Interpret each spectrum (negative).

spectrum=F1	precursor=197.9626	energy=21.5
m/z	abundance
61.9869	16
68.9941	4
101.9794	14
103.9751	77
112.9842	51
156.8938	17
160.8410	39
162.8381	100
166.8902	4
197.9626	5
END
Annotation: Likely inorganic or metal-containing ion. The spectrum may be mixed. It comes off at 34.7 min.

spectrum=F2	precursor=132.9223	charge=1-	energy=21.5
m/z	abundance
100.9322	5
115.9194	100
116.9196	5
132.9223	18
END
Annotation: Likely inorganic or metal-containing ion. A better scan would help confirm this. It comes off at 34.7 min.

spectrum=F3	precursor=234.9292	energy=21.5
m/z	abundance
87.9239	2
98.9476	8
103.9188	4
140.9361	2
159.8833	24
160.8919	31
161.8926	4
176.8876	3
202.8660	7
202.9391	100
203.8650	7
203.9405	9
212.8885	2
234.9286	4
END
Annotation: Likely inorganic or metal-containing ion. It comes off at 34.7 min.

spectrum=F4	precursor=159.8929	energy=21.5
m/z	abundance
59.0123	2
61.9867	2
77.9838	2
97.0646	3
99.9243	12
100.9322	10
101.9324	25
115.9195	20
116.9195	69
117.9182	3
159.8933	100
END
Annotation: Likely inorganic or metal-containing ion. The spectrum may be mixed. It comes off at 34.7 min.

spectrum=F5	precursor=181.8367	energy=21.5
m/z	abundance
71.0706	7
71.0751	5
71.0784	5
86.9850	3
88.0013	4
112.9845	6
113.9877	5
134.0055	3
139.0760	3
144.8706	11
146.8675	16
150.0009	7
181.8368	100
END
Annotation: Likely inorganic or metal-containing ion. It comes off at 34.7 min.

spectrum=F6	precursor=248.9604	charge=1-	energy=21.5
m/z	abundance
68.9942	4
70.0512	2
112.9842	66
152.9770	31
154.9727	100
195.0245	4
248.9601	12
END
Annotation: Likely inorganic or metal-containing ion. It comes off at 34.7 min.

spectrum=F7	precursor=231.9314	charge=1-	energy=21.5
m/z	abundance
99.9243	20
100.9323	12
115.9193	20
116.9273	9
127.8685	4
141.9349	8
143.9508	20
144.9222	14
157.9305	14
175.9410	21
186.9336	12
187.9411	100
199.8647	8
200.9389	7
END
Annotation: Likely inorganic or metal-containing ion. It comes off at 34.7 min.

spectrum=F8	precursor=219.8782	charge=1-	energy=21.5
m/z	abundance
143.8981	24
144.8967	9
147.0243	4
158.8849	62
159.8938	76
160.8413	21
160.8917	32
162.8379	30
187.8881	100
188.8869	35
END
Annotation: Likely inorganic or metal-containing ion. It comes off at 34.7 min.

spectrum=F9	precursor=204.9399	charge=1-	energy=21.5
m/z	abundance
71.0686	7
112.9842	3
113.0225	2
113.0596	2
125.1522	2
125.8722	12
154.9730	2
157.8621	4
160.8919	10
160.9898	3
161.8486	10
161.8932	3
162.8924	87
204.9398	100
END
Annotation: Likely inorganic or metal-containing ion. It comes off at 34.7 min.

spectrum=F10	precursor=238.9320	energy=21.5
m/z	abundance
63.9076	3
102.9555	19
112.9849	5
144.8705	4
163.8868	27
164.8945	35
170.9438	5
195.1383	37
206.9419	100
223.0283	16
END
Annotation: Likely inorganic or metal-containing ion. The spectrum may be mixed. It comes off at 34.7 min.

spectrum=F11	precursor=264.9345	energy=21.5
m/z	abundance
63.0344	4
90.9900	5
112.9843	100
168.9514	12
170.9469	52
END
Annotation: Likely inorganic or metal-containing ion. It comes off at 34.7 min.

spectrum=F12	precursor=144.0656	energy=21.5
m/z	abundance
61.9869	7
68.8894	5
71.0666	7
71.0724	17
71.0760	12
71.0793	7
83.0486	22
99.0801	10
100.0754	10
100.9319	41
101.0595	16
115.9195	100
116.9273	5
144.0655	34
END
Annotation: Likely inorganic or metal-containing ion. It comes off at 34.7 min.

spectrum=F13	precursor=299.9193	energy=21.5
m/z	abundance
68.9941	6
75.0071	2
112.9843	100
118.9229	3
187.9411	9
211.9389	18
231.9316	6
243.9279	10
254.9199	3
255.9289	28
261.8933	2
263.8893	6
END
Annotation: Likely inorganic or metal-containing ion. It comes off at 34.7 min.

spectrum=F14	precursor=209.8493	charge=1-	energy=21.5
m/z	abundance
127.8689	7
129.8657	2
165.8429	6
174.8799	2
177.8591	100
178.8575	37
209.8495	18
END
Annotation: Likely inorganic or metal-containing ion. It comes off at 34.7 min.

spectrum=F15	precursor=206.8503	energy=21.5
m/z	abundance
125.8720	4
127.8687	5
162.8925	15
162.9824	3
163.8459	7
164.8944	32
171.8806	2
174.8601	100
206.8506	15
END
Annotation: Likely inorganic or metal-containing ion. The spectrum may be mixed. It comes off at 34.7 min.

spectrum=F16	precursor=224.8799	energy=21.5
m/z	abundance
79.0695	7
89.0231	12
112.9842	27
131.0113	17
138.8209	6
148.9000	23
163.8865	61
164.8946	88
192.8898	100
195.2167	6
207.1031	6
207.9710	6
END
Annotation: Likely inorganic or metal-containing ion. It comes off at 34.7 min.

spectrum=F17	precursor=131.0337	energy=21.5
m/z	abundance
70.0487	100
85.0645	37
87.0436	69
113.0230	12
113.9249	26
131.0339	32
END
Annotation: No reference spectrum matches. Formula: undetermined. Losses from the precursor: CO2 to 87.0436. The spectrum may be mixed. It comes off at 34.8 min.

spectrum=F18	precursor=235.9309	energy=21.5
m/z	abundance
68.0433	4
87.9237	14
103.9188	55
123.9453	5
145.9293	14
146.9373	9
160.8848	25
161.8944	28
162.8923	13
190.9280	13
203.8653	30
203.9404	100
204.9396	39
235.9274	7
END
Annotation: Likely inorganic or metal-containing ion. The spectrum may be mixed. It comes off at 34.8 min.

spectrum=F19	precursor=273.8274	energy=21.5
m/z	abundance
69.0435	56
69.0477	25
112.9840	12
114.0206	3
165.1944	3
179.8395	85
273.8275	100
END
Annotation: Likely inorganic or metal-containing ion. It comes off at 34.8 min.

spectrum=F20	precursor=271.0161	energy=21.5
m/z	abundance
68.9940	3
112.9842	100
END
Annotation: Likely inorganic or metal-containing ion. A better scan would help confirm this. It comes off at 34.8 min.

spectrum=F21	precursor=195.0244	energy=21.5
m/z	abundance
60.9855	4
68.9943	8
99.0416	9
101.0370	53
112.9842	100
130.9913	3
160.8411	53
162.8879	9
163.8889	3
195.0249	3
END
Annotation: Likely inorganic or metal-containing ion. It comes off at 34.8 min.

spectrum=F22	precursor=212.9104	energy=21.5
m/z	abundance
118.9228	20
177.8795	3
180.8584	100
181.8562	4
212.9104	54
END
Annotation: Likely inorganic or metal-containing ion. The spectrum may be mixed. It comes off at 34.8 min.

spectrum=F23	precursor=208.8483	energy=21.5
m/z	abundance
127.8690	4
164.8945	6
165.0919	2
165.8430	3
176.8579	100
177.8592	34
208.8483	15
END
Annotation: Likely inorganic or metal-containing ion. It comes off at 34.8 min.

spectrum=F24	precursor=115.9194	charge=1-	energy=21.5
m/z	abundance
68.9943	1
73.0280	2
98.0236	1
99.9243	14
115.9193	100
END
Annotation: Likely inorganic or metal-containing ion. It comes off at 34.8 min.

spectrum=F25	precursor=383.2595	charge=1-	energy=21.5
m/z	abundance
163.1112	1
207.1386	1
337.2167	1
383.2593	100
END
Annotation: C25H35O3-; most likely C25H36O3 as [M-H]-. No structure assigned. It comes off at 34.8 min.

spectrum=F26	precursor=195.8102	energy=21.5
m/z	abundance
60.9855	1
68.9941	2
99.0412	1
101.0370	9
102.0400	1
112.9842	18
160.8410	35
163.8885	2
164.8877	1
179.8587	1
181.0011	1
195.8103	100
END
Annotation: Likely inorganic or metal-containing ion. It comes off at 34.8 min.

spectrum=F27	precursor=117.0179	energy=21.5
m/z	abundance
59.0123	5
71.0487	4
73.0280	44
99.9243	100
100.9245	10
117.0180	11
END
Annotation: Likely inorganic or metal-containing ion. The spectrum may be mixed. It comes off at 34.8 min.

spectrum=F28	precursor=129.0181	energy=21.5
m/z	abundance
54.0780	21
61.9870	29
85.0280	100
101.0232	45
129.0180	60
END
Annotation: Likely inorganic or metal-containing ion. A better scan would help confirm this. The spectrum may be mixed. It comes off at 34.8 min.

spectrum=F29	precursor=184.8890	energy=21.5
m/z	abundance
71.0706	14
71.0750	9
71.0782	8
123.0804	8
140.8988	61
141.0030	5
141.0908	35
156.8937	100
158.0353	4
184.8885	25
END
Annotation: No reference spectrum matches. Formula: undetermined. Losses from the precursor: CO to 156.8937, CO2 to 140.8988. It comes off at 34.8 min.

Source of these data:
Source: Solanum lycopersicum
MS platform: Thermo Q Exactive Plus Orbitrap
Extract: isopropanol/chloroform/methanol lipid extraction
Strain: Moneymaker
Material: roots
Treatment: hypoxia (48 h waterlogging)
Method: C30 reversed phase, negative mode
Sample: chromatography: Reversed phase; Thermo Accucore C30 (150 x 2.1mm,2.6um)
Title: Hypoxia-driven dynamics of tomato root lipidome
